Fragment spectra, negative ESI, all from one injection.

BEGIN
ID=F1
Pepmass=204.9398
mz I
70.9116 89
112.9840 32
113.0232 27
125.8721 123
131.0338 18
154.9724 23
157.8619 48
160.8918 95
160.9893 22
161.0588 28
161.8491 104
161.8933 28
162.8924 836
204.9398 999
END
Likely inorganic or metal-containing ion. Observed at 36.2 min. CE 21.5.

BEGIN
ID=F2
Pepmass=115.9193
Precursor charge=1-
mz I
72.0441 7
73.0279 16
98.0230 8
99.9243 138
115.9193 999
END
Likely inorganic or metal-containing ion. Observed at 36.2 min. CE 21.5.

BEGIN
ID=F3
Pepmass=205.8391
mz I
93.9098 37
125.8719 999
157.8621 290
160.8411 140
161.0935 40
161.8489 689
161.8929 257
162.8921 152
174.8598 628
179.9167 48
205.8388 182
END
Likely inorganic or metal-containing ion. Observed at 36.2 min. CE 21.5.

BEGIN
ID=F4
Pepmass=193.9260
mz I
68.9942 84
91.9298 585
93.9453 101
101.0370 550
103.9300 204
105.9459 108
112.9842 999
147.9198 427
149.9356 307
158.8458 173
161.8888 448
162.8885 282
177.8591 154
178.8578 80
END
Likely inorganic or metal-containing ion. The spectrum may be mixed. Observed at 36.2 min. CE 21.5.

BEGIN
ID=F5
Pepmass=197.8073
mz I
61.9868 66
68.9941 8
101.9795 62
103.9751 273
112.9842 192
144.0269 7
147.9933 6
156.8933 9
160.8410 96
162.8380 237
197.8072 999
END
Likely inorganic or metal-containing ion. Observed at 36.2 min. CE 21.5.

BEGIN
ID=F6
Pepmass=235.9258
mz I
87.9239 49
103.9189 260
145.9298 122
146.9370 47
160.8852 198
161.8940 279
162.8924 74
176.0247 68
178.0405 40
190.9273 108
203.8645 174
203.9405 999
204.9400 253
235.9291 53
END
Likely inorganic or metal-containing ion. Observed at 36.2 min. CE 21.5.

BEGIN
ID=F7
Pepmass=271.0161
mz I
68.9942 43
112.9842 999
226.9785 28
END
Likely inorganic or metal-containing ion. Observed at 36.2 min. CE 21.5.

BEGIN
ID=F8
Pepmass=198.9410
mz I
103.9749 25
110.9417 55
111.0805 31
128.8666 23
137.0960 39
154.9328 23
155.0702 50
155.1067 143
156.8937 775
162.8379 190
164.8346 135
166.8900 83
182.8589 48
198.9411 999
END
Likely inorganic or metal-containing ion. The spectrum may be mixed. Observed at 36.2 min. CE 21.5.

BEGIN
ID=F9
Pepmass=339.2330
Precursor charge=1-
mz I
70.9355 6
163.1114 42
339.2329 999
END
Ion formula C23H31O2-; adduct and structure open. A better scan would help confirm this. Observed at 36.1 min. CE 21.5.

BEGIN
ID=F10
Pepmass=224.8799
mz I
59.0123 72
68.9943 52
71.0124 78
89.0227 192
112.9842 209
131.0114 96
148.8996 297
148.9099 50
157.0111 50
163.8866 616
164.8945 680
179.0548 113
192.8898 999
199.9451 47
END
Likely inorganic or metal-containing ion. The spectrum may be mixed. Observed at 36.3 min. CE 21.5.

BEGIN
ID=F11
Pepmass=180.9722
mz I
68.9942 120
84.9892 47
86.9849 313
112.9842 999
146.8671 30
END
Likely inorganic or metal-containing ion. Observed at 36.2 min. CE 21.5.

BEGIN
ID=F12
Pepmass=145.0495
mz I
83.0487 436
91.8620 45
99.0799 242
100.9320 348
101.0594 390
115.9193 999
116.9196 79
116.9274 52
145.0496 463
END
Likely inorganic or metal-containing ion. A better scan would help confirm this. The spectrum may be mixed. Observed at 36.2 min. CE 21.5.

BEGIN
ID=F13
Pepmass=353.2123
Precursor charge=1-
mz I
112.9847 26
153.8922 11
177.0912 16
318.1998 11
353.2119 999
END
Ion formula probably C23H29O3-. Observed at 36.2 min. CE 21.5.

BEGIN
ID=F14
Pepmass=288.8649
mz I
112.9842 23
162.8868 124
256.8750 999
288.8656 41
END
Likely inorganic or metal-containing ion. A better scan would help confirm this. Observed at 36.2 min. CE 21.5.

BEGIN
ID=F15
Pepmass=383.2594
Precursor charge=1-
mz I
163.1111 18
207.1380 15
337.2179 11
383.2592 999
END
Losses from the precursor: C2H6O to 337.2179. Fragment formulas: 337.2179 C23H29O2-, 207.1380 C13H19O2-. Likely formula C25H36O3 ([M-H]-, ion C25H35O3-). Likely class: Benzene and substituted derivatives. Observed at 36.1 min. CE 21.5.

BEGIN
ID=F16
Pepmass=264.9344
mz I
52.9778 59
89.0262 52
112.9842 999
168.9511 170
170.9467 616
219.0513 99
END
Likely inorganic or metal-containing ion. Observed at 36.2 min. CE 21.5.

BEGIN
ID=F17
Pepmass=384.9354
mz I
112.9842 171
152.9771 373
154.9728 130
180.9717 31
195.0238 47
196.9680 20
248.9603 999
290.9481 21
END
Likely inorganic or metal-containing ion. Observed at 36.3 min. CE 21.5.

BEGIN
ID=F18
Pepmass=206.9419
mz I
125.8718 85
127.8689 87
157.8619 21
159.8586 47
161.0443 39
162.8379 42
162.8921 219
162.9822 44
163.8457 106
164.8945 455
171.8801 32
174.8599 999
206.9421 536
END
Likely inorganic or metal-containing ion. The spectrum may be mixed. Observed at 36.1 min. CE 21.5.

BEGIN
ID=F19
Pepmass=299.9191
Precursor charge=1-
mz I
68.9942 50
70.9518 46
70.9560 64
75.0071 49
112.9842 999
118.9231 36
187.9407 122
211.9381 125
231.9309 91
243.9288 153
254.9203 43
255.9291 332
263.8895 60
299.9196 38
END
Likely inorganic or metal-containing ion. Observed at 36.2 min. CE 21.5.

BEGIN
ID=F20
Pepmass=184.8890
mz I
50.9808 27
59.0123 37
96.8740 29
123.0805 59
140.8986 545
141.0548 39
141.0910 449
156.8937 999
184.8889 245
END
Losses from the precursor: CO to 156.8937, CO2 to 140.8986. The spectrum may be mixed. Observed at 36.2 min. CE 21.5.

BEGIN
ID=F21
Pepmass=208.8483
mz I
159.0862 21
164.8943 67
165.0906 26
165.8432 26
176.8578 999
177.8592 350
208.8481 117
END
Likely inorganic or metal-containing ion. Observed at 36.2 min. CE 21.5.

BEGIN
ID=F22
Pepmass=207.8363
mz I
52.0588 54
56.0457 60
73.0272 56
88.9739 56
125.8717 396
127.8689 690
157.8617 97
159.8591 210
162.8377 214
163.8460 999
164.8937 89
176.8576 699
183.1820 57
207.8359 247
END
Likely inorganic or metal-containing ion. The spectrum may be mixed. Observed at 36.1 min. CE 21.5.

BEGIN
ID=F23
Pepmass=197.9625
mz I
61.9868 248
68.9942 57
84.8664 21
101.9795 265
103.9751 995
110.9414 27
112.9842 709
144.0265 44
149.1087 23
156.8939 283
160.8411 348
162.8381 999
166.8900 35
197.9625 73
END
Likely inorganic or metal-containing ion. The spectrum may be mixed. Observed at 36.1 min. CE 21.5.

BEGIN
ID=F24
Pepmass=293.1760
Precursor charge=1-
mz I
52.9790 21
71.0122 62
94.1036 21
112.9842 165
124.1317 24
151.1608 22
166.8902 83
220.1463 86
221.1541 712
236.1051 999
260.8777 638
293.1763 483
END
Likely formula C17H26O4 ([M-H]-, ion C17H25O4-). A better scan would help confirm this. Observed at 36.2 min. CE 21.5.

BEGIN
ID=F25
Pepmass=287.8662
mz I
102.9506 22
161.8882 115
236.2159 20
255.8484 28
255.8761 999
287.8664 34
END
Likely inorganic or metal-containing ion. A better scan would help confirm this. Observed at 36.2 min. CE 21.5.

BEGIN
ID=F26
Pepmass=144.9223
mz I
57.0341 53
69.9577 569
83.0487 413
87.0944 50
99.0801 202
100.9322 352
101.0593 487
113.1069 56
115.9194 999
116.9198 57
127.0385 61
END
Likely inorganic or metal-containing ion. Observed at 36.2 min. CE 21.5.

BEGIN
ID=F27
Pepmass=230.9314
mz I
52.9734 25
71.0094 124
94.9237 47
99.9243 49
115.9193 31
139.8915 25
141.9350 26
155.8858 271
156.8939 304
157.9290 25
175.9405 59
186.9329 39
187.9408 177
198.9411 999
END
Likely inorganic or metal-containing ion. Observed at 36.1 min. CE 21.5.

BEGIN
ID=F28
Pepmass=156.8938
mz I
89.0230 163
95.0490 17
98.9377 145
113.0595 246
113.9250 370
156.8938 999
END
Likely inorganic or metal-containing ion. The spectrum may be mixed. Observed at 36.2 min. CE 21.5.

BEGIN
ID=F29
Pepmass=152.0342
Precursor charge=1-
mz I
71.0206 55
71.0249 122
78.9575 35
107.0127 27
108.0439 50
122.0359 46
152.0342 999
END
Losses from the precursor: CO2 to 108.0439, CH3NO to 107.0127. Observed at 36.1 min. CE 21.5.

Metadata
Species: Solanum lycopersicum
Acquired on: Thermo Q Exactive Plus Orbitrap
Extract: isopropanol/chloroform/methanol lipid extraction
Method: C30 reversed phase, negative mode
Strain: Moneymaker
Material: roots
Treatment: hypoxia (48 h waterlogging)
Sample: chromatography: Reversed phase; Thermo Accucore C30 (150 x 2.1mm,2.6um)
Data set: Hypoxia-driven dynamics of tomato root lipidome
